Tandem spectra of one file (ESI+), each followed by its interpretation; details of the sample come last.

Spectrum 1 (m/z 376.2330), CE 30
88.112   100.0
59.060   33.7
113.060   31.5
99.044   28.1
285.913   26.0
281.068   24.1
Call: Ion formula probably C18H34NO7+. A better scan would help confirm this. (p = 0.83). Observed at 18.5 min.
Assigned peaks: 113.060 C6H9O2+; 99.044 C5H7O2+; 88.112 C5H14N+

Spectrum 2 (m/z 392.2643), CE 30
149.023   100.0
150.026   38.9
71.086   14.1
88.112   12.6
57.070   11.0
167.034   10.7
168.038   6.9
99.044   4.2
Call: Ion formula probably C19H38NO7+. This ion alone may not settle the call. (p = 0.71) The spectrum may be mixed. Observed at 18.5 min.
Assigned peaks: 167.034 C8H7O4+; 149.023 C8H5O3+; 99.044 C5H7O2+; 88.112 C5H14N+; 71.086 C5H11+; 57.070 C4H9+

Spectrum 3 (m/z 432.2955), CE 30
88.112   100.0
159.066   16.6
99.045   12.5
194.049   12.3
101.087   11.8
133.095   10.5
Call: Ion formula probably C22H42NO7+. A better scan would help confirm this. (p = 0.88) The spectrum may be mixed. Observed at 18.5 min.
Assigned peaks: 159.066 C7H11O4+; 99.045 C5H7O2+; 88.112 C5H14N+

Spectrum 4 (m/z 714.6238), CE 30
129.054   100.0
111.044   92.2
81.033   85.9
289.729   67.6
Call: Ion formula probably C42H84NO7+. (p = 0.62). Observed at 18.5 min.
Assigned peaks: 129.054 C6H9O3+; 111.044 C6H7O2+; 81.033 C5H5O+
Structure candidates for C42H80O7 [M+NH4]+, most likely first: 0.09 CCCCCCCCCCCCCCCCCC(=O)OCC1OCC(O)C(OC(=O)CCCCCCCCCCCCCCCCC)C1O; 0.04 CCCCCCCCCCCCCCCCCC(=O)OC(CO)C1OCC(O)C1OC(=O)CCCCCCCCCCCCCCCCC; 0.04 CCCCCCCCCCCCCCCCCC(=O)OC1COC(C(O)CO)C1OC(=O)CCCCCCCCCCCCCCCCC; 0.83 other

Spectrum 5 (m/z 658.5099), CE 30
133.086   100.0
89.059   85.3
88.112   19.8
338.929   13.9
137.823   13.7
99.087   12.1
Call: Ion formula probably C33H72NO11+. Class: Organooxygen compounds. (p = 0.63). Observed at 18.5 min.
Assigned peaks: 133.086 C6H13O3+; 89.059 C4H9O2+
Structure candidates for C33H68O11 [M+NH4]+, most likely first: 0.16 C13-Alcohol-10-ethoxylate, CCCCCCCCCCCCCOCCOCCOCCOCCOCCOCCOCCOCCOCCOCCO; 0.84 other

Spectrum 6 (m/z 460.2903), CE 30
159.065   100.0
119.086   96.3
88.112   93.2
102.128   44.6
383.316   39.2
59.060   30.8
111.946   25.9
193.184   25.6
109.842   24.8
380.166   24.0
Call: Low-mass fragments fit 119.086 C9H11+, 102.128 C6H16N+, 88.112 C5H14N+, 59.060 C2H7N2+. Formula: undetermined. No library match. The spectrum may be mixed. Observed at 18.5 min.

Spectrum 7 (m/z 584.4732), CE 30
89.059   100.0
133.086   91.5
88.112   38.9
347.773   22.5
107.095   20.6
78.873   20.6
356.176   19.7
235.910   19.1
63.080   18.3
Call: Ion formula probably C30H66NO9+. (p = 0.69). Observed at 18.5 min.
Assigned peaks: 133.086 C6H13O3+; 89.059 C4H9O2+

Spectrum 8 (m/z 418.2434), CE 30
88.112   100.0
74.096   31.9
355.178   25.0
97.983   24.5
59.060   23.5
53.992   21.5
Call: Low-mass fragments fit 88.112 C5H14N+, 74.096 C4H12N+, 59.060 C2H7N2+. Formula: undetermined. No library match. The spectrum may be mixed. Observed at 18.5 min.

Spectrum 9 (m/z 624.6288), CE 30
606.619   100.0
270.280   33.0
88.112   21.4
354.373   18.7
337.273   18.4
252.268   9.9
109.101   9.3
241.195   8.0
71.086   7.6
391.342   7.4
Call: Ion C40H82NO3+, likely [M+H]+ of C40H81NO3; structure open. Class: Sphingolipids. (p = 0.89). Observed at 18.5 min.
Assigned peaks: 606.619 C40H80NO2+ (loss of H2O); 354.373 C23H48NO+; 252.268 C17H34N+; 109.101 C8H13+; 88.112 C5H14N+; 71.086 C5H11+

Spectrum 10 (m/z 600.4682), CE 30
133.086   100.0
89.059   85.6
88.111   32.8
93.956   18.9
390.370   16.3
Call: Ion formula probably C30H66NO10+. (p = 0.67). Observed at 18.5 min.
Assigned peaks: 133.086 C6H13O3+; 89.059 C4H9O2+

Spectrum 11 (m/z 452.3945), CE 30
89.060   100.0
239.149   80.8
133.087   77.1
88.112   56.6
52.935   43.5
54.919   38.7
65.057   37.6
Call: Ion formula probably C24H54NO6+. A better scan would help confirm this. (p = 0.70) The spectrum may be mixed. Observed at 18.5 min.

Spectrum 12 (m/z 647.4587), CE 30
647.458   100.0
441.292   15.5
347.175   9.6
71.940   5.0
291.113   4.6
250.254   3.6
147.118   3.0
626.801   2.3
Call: Tentatively Irgafos 168, CC(C)(C)c1ccc(OP(Oc2ccc(C(C)(C)C)cc2C(C)(C)C)Oc2ccc(C(C)(C)C)cc2C(C)(C)C)c(C(C)(C)C)c1 (C42H63O3P, [M+H]+). Observed at 18.5 min.

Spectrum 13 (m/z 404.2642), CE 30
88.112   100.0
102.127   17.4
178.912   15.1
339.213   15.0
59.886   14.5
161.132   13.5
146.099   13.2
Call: Ion formula probably C20H38NO7+. A better scan would help confirm this. (p = 0.84). Observed at 18.5 min.
Assigned peaks: 161.132 C12H17+; 102.127 C6H16N+; 88.112 C5H14N+

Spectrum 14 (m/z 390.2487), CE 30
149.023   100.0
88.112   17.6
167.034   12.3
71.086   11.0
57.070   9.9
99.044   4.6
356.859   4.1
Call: Ion formula probably C19H36NO7+. This ion alone may not settle the call. (p = 0.67). Observed at 18.5 min.
Assigned peaks: 167.034 C8H7O4+; 149.023 C8H5O3+; 99.044 C5H7O2+; 88.112 C5H14N+; 71.086 C5H11+; 57.070 C4H9+

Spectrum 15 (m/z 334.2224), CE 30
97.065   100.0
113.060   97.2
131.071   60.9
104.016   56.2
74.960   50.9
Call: Ion formula probably C16H32NO6+. A better scan would help confirm this. (p = 0.79) The spectrum may be mixed. Observed at 18.5 min.
Assigned peaks: 131.071 C6H11O3+; 113.060 C6H9O2+; 97.065 C6H9O+

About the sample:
Instrument: Thermo Orbitrap ID-X Tribrid
This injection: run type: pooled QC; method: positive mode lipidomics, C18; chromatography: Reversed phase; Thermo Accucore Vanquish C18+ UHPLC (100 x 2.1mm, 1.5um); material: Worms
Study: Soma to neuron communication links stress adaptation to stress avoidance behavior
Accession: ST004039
